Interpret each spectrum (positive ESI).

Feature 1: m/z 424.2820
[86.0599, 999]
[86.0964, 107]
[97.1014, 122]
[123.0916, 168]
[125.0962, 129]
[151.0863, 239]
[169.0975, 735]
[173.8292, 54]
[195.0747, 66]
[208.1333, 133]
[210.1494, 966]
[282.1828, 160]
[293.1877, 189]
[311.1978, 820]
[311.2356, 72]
Ion formula probably C22H38N3O5+. Confidence 0.81. Retention time: 7.7 min.
Assigned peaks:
311.1978 = C16H27N2O4+
293.1877 = C19H23N3+•
282.1828 = C16H26O4+•
210.1494 = C12H20NO2+
208.1333 = C12H18NO2+
169.0975 = C8H13N2O2+
151.0863 = C8H11N2O+
125.0962 = C8H13O+
123.0916 = C7H11N2+
97.1014 = C7H13+
86.0964 = C5H12N+
86.0599 = C4H8NO+

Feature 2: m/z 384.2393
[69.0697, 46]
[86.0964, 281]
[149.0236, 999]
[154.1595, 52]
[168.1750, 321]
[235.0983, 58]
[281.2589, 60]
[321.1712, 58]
Ion formula probably C20H34NO6+. Confidence 0.64. Retention time: 7.7 min.
Assigned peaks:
321.1712 = C18H25O5+ (C2H9NO lost)
168.1750 = C11H22N+
154.1595 = C10H20N+
149.0236 = C8H5O3+
69.0697 = C5H9+

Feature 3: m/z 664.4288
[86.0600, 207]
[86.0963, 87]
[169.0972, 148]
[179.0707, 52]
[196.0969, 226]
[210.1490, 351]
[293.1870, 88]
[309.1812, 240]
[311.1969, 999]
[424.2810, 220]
Small ions: 169.0972 C8H13N2O2+, 86.0963 C5H12N+, 86.0600 C4H8NO+. Candidate ion formulas, none certain: C34H58N5O8+ (score 0.13, explains 98%). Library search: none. Retention time: 7.7 min.

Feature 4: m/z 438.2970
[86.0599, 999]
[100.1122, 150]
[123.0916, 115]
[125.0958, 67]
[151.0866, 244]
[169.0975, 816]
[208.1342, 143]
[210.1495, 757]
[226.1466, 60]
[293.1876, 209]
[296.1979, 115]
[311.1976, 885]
Ion formula probably C23H40N3O5+. Confidence 0.81. Retention time: 7.4 min.
Assigned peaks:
311.1976 = C16H27N2O4+
296.1979 = C15H26N3O3+
210.1495 = C12H20NO2+
208.1342 = C12H18NO2+
169.0975 = C8H13N2O2+
151.0866 = C8H11N2O+
125.0958 = C8H13O+
123.0916 = C7H11N2+
100.1122 = C6H14N+
86.0599 = C4H8NO+

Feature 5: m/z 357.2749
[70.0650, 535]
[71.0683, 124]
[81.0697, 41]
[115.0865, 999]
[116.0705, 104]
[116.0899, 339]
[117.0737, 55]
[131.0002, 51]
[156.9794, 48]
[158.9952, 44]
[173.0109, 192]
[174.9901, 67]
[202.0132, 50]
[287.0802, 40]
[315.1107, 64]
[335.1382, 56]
Ion C19H37N2O4+, likely [M+H]+ of C19H36N2O4; structure open. Class: Carboxylic acids and derivatives. This scan alone may not settle the call. Confidence 0.84. Retention time: 7.5 min.
Assigned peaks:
116.0705 = C5H10NO2+
115.0865 = C5H11N2O+
81.0697 = C6H9+
70.0650 = C4H8N+

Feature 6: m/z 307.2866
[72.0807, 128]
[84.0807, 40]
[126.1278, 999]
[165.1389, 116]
Ion C18H35N4+, likely [M+H]+ of C18H34N4; structure open. Confidence 0.73. Retention time: 7.6 min.
Assigned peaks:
165.1389 = C10H17N2+
126.1278 = C8H16N+
84.0807 = C5H10N+
72.0807 = C4H10N+

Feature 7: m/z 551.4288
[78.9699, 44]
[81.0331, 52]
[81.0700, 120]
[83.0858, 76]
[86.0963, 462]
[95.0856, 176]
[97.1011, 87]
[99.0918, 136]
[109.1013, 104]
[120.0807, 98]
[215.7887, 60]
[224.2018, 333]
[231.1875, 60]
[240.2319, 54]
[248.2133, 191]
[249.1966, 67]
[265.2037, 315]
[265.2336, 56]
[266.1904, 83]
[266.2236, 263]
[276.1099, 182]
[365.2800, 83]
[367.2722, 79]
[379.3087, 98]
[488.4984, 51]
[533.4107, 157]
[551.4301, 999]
Small ions: 120.0807 C8H10N+, 109.1013 C8H13+, 99.0918 C5H11N2+, 97.1011 C7H13+, 95.0856 C7H11+, 86.0963 C5H12N+, 83.0858 C6H11+, 81.0700 C6H9+. Often a marker: 120.0807 (phenylalanine immonium), 86.0963 (leucine or isoleucine immonium); isomers are possible. Formula: undetermined. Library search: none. Retention time: 7.5 min.

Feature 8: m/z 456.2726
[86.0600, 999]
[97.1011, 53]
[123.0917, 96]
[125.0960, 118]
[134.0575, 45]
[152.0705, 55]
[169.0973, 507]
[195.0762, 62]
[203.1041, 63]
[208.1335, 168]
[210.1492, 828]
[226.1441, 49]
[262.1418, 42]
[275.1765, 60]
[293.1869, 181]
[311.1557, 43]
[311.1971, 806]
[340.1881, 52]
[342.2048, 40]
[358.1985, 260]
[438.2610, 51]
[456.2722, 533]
Ion formula probably C27H38NO5+. This scan alone may not settle the call. Confidence 0.55. Retention time: 7.4 min.
Assigned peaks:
456.2722 = precursor
226.1441 = C12H20NO3+
210.1492 = C12H20NO2+
208.1335 = C12H18NO2+
152.0705 = C8H10NO2+
125.0960 = C8H13O+
97.1011 = C7H13+
86.0600 = C4H8NO+

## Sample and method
Organism or sample type: Burkholderia
Mass spectrometer: Orbitrap ID-X
Study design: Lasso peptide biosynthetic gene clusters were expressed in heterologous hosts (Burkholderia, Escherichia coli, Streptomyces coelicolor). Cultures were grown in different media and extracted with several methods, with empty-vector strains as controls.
Method: Orbitrap ID-X LC-MS/MS
Extract: butanol
Medium: M20
Data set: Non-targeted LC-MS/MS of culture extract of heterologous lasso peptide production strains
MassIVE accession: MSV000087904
